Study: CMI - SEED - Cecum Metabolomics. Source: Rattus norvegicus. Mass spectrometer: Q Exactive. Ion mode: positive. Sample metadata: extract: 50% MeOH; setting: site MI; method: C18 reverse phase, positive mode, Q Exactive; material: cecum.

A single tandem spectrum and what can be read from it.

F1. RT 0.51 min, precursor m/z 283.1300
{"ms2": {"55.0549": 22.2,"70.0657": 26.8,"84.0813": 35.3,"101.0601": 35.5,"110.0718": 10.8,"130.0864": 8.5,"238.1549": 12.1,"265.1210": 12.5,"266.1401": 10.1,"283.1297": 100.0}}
Ion formula probably C13H19N2O5+. A better scan would help confirm this. Estimated probability 0.58.
Fragment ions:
m/z 283.1297 C13H19N2O5+ (precursor)
m/z 130.0864 C6H12NO2+ (C7H7NO3 lost)
m/z 101.0601 C5H9O2+ (C8H10N2O3 lost)
m/z 84.0813 C5H10N+ (C8H9NO5 lost)
m/z 70.0657 C4H8N+
m/z 55.0549 C4H7+
Structure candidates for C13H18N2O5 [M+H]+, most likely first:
Thr-Tyr, CC(O)C(N)C(=O)NC(Cc1ccc(O)cc1)C(=O)O (0.40)
other (0.60)
